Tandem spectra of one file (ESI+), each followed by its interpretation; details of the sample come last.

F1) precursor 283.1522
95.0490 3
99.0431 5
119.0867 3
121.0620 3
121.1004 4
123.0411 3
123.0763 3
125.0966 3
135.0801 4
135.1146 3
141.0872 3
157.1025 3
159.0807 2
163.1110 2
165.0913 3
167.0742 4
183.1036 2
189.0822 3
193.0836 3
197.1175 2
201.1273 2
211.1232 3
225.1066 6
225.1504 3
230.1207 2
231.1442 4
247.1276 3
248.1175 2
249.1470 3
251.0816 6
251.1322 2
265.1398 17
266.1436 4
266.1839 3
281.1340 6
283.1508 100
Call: Best ion formula, uncertain: C13H24NaO5+. RT 173 s.

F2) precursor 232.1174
87.0439 11 C4H7O2+
90.0542 8 C3H8NO2+
95.0883 12
103.0536 8 C8H7+
113.0217 7
123.0794 11 C8H11O+
125.0579 8
125.0922 8
131.0826 7
133.0669 6
141.0542 6 C7H9O3+
149.0945 6
151.0752 9 C9H11O2+
153.0900 7 C9H13O2+
157.1035 6
161.1057 9
167.0390 7
167.0761 8
167.1081 7
168.1432 7
172.0972 100 C8H14NO3+
173.0822 8
173.1008 24
174.1012 8
175.0984 8
177.0940 6
179.0705 7 C10H11O3+
184.1367 6
195.1068 9
197.1087 7
202.0589 7
204.0505 6
213.1103 7
214.1055 6
214.1413 8
217.1064 8
Call: C10H18NO5+; most likely C10H17NO5 as [M+H]+. No structure assigned. This scan alone may not settle the call. (p = 0.77). RT 173 s.
Chance of each structure for C10H17NO5 [M+H]+: 0.08 COC(=O)C(NC(=O)C(C)C(=O)O)C(C)C; 0.06 2-[acetyl(2-acetyloxyethyl)amino]ethyl acetate, CC(=O)OCCN(CCOC(C)=O)C(C)=O; 0.86 other

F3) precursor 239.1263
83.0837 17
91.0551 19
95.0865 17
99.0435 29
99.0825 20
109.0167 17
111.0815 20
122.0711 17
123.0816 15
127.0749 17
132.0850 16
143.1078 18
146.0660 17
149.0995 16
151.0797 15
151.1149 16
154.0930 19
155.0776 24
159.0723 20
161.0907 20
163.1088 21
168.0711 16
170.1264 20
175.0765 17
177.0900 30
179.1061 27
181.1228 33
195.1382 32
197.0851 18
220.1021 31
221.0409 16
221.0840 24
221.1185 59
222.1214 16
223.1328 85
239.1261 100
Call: Best ion formula, uncertain: C13H19O4+. This scan alone may not settle the call. RT 175 s.

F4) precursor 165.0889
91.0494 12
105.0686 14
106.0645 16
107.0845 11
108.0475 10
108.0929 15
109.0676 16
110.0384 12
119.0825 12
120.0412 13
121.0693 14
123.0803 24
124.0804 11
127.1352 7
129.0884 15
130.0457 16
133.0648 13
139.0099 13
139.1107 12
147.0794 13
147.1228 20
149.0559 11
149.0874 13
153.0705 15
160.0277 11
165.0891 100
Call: C8H14NaO2+; most likely C8H14O2 as [M+Na]+. No structure assigned. RT 176 s.

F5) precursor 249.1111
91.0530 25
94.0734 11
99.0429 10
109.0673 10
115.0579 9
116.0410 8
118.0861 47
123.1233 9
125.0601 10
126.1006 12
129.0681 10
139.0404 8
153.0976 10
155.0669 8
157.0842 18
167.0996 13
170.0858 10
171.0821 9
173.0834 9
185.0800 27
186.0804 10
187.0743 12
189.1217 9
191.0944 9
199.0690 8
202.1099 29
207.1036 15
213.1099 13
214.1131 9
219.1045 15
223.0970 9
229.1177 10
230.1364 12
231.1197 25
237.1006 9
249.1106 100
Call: Best ion formula, uncertain: C14H17O4+. This scan alone may not settle the call. RT 176 s.

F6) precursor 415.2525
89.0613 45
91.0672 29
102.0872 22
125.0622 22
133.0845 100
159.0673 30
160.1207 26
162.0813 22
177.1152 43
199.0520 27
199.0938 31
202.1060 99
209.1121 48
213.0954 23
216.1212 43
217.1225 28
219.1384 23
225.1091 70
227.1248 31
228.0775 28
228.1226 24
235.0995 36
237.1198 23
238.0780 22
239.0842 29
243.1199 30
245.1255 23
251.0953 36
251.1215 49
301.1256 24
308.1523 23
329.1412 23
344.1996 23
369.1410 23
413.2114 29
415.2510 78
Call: The ion is C18H39O10+. This scan alone may not settle the call. Much of the strong signal is not assigned to this ion. RT 178 s.

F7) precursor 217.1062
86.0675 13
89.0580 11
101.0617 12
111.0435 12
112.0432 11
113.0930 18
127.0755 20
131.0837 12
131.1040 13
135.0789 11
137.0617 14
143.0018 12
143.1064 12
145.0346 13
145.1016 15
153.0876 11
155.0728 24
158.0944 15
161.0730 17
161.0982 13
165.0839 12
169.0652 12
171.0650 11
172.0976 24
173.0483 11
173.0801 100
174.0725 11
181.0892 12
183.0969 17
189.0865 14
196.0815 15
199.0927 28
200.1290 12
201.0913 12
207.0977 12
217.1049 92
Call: Mass differences fit C2H6O to 171.0650, C2H2O3 to 143.1064. By mass alone: 172.0976 C8H14NO3+, 145.1016 C11H13+. Ranked ion formulas (unconfirmed): C9H14N4NaO+ 0.26; C10H17O5+ 0.13. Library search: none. RT 179 s.

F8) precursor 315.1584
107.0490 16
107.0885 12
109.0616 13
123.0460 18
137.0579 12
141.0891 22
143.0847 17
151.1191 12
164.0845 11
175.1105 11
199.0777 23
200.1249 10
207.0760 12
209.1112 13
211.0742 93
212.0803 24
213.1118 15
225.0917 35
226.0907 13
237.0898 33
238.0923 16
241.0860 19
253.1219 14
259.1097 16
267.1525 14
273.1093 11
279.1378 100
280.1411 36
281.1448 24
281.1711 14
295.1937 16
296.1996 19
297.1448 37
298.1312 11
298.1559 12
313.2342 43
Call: Best ion formula, uncertain: C19H23O4+. RT 179 s.

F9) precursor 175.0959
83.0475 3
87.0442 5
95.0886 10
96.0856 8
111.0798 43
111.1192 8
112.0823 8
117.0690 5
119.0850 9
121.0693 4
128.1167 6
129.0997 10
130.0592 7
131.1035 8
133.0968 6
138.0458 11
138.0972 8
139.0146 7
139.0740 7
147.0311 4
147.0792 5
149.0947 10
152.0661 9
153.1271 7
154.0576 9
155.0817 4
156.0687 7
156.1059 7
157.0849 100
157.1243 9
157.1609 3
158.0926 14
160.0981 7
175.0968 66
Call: Best ion formula, uncertain: C8H15O4+. RT 180 s.

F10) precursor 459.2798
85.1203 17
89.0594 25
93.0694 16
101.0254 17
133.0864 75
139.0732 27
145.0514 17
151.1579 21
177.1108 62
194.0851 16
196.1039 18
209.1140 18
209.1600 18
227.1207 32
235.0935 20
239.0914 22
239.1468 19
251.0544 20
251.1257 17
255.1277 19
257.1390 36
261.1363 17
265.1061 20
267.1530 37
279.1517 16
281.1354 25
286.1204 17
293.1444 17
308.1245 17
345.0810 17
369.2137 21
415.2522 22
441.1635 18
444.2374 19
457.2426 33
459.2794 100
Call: The ion is C20H43O11+. This scan alone may not settle the call. Much of the strong signal is not assigned to this ion. RT 182 s.

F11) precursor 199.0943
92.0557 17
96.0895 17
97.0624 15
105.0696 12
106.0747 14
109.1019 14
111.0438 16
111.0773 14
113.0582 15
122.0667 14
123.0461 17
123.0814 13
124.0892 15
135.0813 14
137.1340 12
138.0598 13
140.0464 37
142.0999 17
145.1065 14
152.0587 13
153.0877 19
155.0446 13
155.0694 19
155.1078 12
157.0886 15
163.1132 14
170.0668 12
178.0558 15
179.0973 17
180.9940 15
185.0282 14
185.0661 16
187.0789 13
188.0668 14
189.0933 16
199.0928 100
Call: Best ion formula, uncertain: C8H16NaO4+. Another ion of the same compound would help confirm this. Much of the strong signal is not assigned to this ion. RT 182 s.

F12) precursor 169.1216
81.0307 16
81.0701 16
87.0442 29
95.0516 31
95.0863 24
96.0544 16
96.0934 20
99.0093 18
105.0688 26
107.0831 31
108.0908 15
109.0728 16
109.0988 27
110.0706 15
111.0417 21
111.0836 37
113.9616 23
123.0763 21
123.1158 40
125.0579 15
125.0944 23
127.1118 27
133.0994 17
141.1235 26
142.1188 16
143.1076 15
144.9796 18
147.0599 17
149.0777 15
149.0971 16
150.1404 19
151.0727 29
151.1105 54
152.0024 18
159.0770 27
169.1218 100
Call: The ion is C10H17O2+. Much of the strong signal is not assigned to this ion. RT 182 s.

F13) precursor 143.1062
77.0400 9
83.0835 20
84.0871 11
85.0653 14 C5H9O+
94.0232 10
97.0643 10 C6H9O+
97.1010 43 C7H13+
98.0659 10
98.1053 8
100.0725 11
101.0694 9
101.0973 12
107.0849 35 C8H11+
115.0749 8 C6H11O2+
121.0409 10
122.0206 8
124.0848 9
125.0962 82 C8H13O+
126.0977 9
126.1306 9
143.1057 100 precursor
Call: C8H15O2+; most likely C8H14O2 as [M+H]+. No structure assigned. This scan alone may not settle the call. (p = 0.75). RT 184 s.
Chance of each structure for C8H14O2 [M+H]+: 0.16 gamma-Octanolactone, CCCCC1CCC(=O)O1; 0.11 CCCC1CCCC(=O)O1; 0.10 4,6-dimethyloxepan-2-one, CC1COC(=O)CC(C)C1; 0.63 other

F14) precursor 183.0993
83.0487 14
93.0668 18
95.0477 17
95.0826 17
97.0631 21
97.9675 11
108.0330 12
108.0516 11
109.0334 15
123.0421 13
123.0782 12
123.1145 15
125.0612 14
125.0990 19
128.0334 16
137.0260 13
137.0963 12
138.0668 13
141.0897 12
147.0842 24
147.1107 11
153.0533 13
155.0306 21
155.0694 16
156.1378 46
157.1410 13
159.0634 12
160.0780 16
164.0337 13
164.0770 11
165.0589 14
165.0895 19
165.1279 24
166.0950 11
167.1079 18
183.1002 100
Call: Best ion formula, uncertain: C6H11N6O+. This scan alone may not settle the call. Much of the strong signal is not assigned to this ion. RT 184 s.

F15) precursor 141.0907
81.0665 4
91.0304 8
95.0438 6
95.0849 16 C7H11+
96.0836 7
97.0640 81 C6H9O+
98.0672 12
99.0746 7
113.0979 5
122.0272 7
123.0794 28 C8H11O+
124.0838 5
125.0961 6
126.9626 5
127.1127 3
141.0909 100 precursor
Call: The ion is C8H13O2+. This scan alone may not settle the call. (p = 0.93). RT 186 s.
Chance of each structure for C8H12O2 [M+H]+: 0.08 6-ethyl-2-methyl-3,4-dihydro-2H-pyran-4-one, CCC1=CC(=O)CC(C)O1; 0.03 4-cyclopropylpent-2-enoic acid, CC(C=CC(=O)O)C1CC1; 0.89 other

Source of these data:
Listed for the study as a whole: Homo sapiens, environmental samples
Acquired on: maXis
Preparation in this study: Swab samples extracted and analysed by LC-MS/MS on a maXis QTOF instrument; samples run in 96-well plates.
Material: house floor surface
Title: Amazon skin and environmental samples
